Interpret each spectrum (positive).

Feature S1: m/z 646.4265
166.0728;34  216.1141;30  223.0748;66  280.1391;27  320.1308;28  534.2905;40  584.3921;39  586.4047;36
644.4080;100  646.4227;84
Mass differences fit C2H4O2 to 586.4047. Retention 6.8 min.

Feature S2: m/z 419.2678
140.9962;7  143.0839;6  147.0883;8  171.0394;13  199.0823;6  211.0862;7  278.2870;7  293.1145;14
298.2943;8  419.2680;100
Fragments with one fitting formula: 171.0394 C6H7N2O4+. Retention 5.7 min.

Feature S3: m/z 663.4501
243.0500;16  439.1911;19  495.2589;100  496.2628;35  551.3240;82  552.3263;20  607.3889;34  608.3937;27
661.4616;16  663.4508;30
Tentative composition C42H64O4P+. Some main peaks are unassigned, so the spectrum may be mixed. Retention 6.7 min.

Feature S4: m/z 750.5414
146.9550;17  184.0504;100  361.2630;43  362.2627;12  364.2529;11  389.2913;20  390.2677;19  549.4901;12
571.4644;15  611.5364;10(C41H71O3+ (loss of C2H6NO4P))
Tentatively the lipid PE O-38:6 (C43H76NO7P, [M+H]+). Retention 5.5 min.

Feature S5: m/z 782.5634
146.9537;28  184.0506;100  339.2734;7  365.1262;10  437.1863;11  438.1857;7  599.4988;9  721.4716;9
723.4913;9(C41H72O8P+ (loss of C3H9N))  724.4877;8(C40H71NO8P+ (loss of C4H10))
Tentative composition C44H81NO8P+. This scan alone may not settle the call. Retention 5.0 min.

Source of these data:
Sample origin: Homo sapiens
Acquired on: maXis
Material: sputum
Method: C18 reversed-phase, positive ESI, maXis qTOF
Project: Cross Sectional CF Sputum Samples
